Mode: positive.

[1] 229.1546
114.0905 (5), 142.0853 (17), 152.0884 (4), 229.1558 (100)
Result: C11H21N2O3+; most likely C11H20N2O3 as [M+H]+. No structure assigned. It comes off at 33 s.
Peaks:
114.0905 = C6H12NO+ loss of C5H9NO2
142.0853 = C7H12NO2+ loss of C4H9NO
229.1558 = C11H21N2O3+ (precursor)

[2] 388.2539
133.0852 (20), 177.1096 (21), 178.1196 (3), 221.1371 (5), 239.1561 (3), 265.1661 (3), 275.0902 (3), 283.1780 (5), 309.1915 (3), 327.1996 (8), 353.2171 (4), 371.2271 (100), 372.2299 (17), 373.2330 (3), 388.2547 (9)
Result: Likely Octaethylene glycol, OCCOCCOCCOCCOCCOCCOCCOCCO (C16H34O9, [M+NH4]+). Likely class: Organooxygen compounds. It comes off at 219 s.
Peaks:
327.1996 = C14H31O8+ from *OCCOCCOCCOCCOCCOCCOCCO
371.2271 = C16H35O9+ loss of NH3
388.2547 = C16H38NO9+ (precursor)
Possible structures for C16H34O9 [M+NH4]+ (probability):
Octaethylene glycol, OCCOCCOCCOCCOCCOCCOCCOCCO 89%
none of these 11%

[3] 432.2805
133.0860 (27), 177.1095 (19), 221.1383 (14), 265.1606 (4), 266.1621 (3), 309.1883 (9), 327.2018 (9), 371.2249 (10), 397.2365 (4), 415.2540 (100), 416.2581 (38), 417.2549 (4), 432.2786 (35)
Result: Likely Nonaethylene glycol, OCCOCCOCCOCCOCCOCCOCCOCCOCCO (C18H38O10, [M+NH4]+). Likely class: Organooxygen compounds. It comes off at 226 s.
Peaks:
327.2018 = C14H31O8+ from *OCCOCCOCCOCCOCCOCCOCCO
371.2249 = C16H35O9+ from *OCCOCCOCCOCCOCCOCCOCCOCCO
415.2540 = C18H39O10+ loss of NH3
432.2786 = C18H42NO10+ (precursor)
Possible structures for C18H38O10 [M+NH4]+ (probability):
Nonaethylene glycol, OCCOCCOCCOCCOCCOCCOCCOCCOCCO 85%
none of these 15%

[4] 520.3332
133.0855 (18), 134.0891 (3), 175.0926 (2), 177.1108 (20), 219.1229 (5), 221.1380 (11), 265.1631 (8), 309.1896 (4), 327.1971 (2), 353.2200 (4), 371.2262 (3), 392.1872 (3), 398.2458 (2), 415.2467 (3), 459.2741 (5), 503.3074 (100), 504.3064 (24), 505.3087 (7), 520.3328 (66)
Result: Likely undecaethylene glycol, OCCOCCOCCOCCOCCOCCOCCOCCOCCOCCOCCO (C22H46O12, [M+NH4]+). Likely class: Organooxygen compounds. It comes off at 239 s.
Peaks:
219.1229 = C10H19O5+
503.3074 = C22H47O12+ loss of NH3
520.3328 = C22H50NO12+ (precursor)
Possible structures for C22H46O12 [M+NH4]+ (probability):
undecaethylene glycol, OCCOCCOCCOCCOCCOCCOCCOCCOCCOCCOCCO 84%
none of these 16%

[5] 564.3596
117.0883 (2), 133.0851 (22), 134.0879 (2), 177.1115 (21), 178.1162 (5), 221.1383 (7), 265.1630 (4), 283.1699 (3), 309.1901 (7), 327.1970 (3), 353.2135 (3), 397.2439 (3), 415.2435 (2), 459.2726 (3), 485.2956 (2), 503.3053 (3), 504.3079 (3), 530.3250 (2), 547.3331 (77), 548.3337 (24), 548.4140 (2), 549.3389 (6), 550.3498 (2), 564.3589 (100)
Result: Likely dodecaethylene glycol, OCCOCCOCCOCCOCCOCCOCCOCCOCCOCCOCCOCCO (C24H50O13, [M+NH4]+). Likely class: Organooxygen compounds. It comes off at 244 s.
Peaks:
283.1699 = C19H23O2+
547.3331 = C24H51O13+ loss of NH3
564.3589 = C24H54NO13+ (precursor)
Possible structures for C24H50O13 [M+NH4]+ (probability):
dodecaethylene glycol, OCCOCCOCCOCCOCCOCCOCCOCCOCCOCCOCCOCCO 80%
none of these 20%

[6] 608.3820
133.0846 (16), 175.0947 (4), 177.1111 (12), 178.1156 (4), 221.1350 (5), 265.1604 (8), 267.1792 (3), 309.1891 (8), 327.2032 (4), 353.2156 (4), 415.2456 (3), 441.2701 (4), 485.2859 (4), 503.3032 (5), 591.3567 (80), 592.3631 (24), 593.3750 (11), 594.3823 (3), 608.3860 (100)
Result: Likely HO-PEG13-OH, OCCOCCOCCOCCOCCOCCOCCOCCOCCOCCOCCOCCOCCO (C26H54O14, [M+NH4]+). It comes off at 249 s.
Peaks:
503.3032 = C22H47O12+ from *OCCOCCOCCOCCOCCOCCOCCOCCOCCOCCOCCO
591.3567 = C26H55O14+ loss of NH3
608.3860 = C26H58NO14+ (precursor)
Possible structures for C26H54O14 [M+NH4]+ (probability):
HO-PEG13-OH, OCCOCCOCCOCCOCCOCCOCCOCCOCCOCCOCCOCCOCCO 73%
none of these 27%

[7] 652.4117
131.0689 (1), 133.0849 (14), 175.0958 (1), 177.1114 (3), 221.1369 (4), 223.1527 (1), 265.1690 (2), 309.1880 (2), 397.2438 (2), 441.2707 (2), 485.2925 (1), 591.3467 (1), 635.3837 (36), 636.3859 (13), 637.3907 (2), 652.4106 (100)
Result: Likely HO-PEG14-OH, OCCOCCOCCOCCOCCOCCOCCOCCOCCOCCOCCOCCOCCOCCO (C28H58O15, [M+NH4]+). Likely class: Organooxygen compounds. It comes off at 256 s.
Peaks:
635.3837 = C28H59O15+ loss of NH3
652.4106 = C28H62NO15+ (precursor)
Possible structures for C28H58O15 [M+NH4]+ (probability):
HO-PEG14-OH, OCCOCCOCCOCCOCCOCCOCCOCCOCCOCCOCCOCCOCCOCCO 81%
none of these 19%

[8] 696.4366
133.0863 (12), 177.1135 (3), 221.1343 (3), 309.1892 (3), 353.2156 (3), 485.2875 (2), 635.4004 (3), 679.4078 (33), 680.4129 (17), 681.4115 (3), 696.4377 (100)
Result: [M+NH4]+ of C30H62O16; best candidate, uncertain: HO-PEG15-OH, OCCOCCOCCOCCOCCOCCOCCOCCOCCOCCOCCOCCOCCOCCOCCO. Likely class: Organooxygen compounds. It comes off at 258 s.
Peaks:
353.2156 = C16H33O8+
679.4078 = C30H63O16+ loss of NH3
696.4377 = C30H66NO16+ (precursor)
Possible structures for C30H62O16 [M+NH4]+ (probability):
HO-PEG15-OH, OCCOCCOCCOCCOCCOCCOCCOCCOCCOCCOCCOCCOCCOCCOCCO 60%
CCOC(O)COCCOCCOCCOCCOCCOCCOCCOCCOCCOCCOCCOCCOCCO 3%
none of these 37%

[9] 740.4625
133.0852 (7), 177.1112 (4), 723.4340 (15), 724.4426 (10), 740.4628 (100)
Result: [M+NH4]+ of C32H66O17; best candidate, uncertain: HO-PEG16-OH, OCCOCCOCCOCCOCCOCCOCCOCCOCCOCCOCCOCCOCCOCCOCCOCCO. Likely class: Organooxygen compounds. It comes off at 262 s.
Peaks:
723.4340 = C32H67O17+ loss of NH3
740.4628 = C32H70NO17+ (precursor)
Possible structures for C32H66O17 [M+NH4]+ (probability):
HO-PEG16-OH, OCCOCCOCCOCCOCCOCCOCCOCCOCCOCCOCCOCCOCCOCCOCCOCCO 54%
none of these 46%

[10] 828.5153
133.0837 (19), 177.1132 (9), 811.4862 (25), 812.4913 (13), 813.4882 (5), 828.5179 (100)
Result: Best ion formula, uncertain: C36H78NO19+. This spectrum alone may not be enough to confirm it. It comes off at 272 s.

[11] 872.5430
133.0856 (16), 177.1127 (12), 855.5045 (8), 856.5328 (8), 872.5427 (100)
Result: Likely OCCOCCOCCOCCOCCOCCOCCOCCOCCOCCOCCOCCOCCOCCOCCOCCOCCOCCOCCO (C38H78O20, [M+NH4]+). It comes off at 275 s.
Possible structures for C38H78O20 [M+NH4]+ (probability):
OCCOCCOCCOCCOCCOCCOCCOCCOCCOCCOCCOCCOCCOCCOCCOCCOCCOCCOCCO 78%
none of these 22%

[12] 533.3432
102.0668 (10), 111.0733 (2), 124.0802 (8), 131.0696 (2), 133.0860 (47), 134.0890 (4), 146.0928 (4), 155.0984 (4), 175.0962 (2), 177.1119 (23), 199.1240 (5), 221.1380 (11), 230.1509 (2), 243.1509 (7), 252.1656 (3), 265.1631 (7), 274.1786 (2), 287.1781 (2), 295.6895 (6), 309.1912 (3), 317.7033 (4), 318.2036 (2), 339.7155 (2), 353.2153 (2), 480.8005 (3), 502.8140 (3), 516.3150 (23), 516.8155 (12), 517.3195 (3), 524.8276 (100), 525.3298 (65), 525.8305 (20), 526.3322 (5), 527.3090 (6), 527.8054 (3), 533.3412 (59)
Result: Losses from the precursor: NH3 to 516.3150. It comes off at 286 s.

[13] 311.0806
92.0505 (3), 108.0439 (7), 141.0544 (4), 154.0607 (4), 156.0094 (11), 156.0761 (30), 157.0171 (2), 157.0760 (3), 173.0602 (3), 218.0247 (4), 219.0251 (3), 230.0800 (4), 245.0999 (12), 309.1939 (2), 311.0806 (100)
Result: Likely Sulfadimethoxine, COc1cc(NS(=O)(=O)c2ccc(N)cc2)nc(OC)n1 (C12H14N4O4S, [M+H]+). Likely class: Benzene and substituted derivatives. It comes off at 297 s.
Peaks:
108.0439 = C6H6NO+
141.0544 = C7H9O3+ loss of C5H6N4OS
154.0607 = C6H8N3O2+ from *Nc1cc(OC)nc(OC)n1
156.0094 = C4H4N4OS+•
156.0761 = C6H10N3O2+ from *Nc1cc(OC)nc(OC)n1
157.0171 = C4H5N4OS+ loss of C8H10O3
157.0760 = C10H9N2+ loss of C2H6N2O4S
218.0247 = C9H6N4OS+•
230.0800 = C11H10N4O2+•
311.0806 = C12H15N4O4S+ (precursor)
Possible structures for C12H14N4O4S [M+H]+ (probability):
Sulfadimethoxine, COc1cc(NS(=O)(=O)c2ccc(N)cc2)nc(OC)n1 77%
sulphamoprine, COc1cc(OC)nc(NS(=O)(=O)c2ccc(N)cc2)n1 9%
Sulfadoxine, COc1ncnc(NS(=O)(=O)c2ccc(N)cc2)c1OC 5%
none of these 9%

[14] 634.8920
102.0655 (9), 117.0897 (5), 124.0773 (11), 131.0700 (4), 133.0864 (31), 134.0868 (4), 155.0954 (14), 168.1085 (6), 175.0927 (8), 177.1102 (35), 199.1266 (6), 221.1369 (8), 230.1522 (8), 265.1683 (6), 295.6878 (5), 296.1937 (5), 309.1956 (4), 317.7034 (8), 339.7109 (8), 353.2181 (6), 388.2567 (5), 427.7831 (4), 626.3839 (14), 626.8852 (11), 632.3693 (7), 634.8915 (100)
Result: Small ions: 102.0655 C3H8N3O+. It comes off at 298 s.

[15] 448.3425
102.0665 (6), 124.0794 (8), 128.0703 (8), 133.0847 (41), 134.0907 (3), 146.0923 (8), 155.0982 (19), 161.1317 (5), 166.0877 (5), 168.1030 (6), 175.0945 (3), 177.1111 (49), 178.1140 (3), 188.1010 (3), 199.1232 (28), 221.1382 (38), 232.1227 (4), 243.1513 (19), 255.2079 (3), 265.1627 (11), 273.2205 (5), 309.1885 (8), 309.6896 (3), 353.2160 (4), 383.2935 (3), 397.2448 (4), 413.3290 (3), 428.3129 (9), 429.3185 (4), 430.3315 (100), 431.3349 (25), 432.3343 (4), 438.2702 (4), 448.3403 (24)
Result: Best ion formula, uncertain: C27H46NO4+. This spectrum alone may not be enough to confirm it. It comes off at 301 s.
Peaks:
128.0703 = C6H10NO2+
161.1317 = C12H17+
273.2205 = C19H29O+ loss of C8H17NO3
430.3315 = C27H44NO3+ loss of H2O
448.3403 = C27H46NO4+ (precursor)

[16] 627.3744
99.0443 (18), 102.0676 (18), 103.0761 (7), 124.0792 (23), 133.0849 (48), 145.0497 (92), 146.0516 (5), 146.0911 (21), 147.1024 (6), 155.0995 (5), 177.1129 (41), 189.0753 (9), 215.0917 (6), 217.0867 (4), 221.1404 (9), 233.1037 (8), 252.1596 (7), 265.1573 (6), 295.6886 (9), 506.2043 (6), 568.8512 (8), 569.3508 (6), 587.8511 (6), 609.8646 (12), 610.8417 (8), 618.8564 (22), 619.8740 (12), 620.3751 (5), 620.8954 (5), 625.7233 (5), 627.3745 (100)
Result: Small ions: 147.1024 C7H15O3+, 103.0761 C5H11O2+, 99.0443 C5H7O2+. It comes off at 307 s.

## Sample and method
Organism: Homo sapiens
MS platform: maXis
Study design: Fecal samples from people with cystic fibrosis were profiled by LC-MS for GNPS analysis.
Clinical group: cystic fibrosis
Material: feces
Study: CF Fecal study
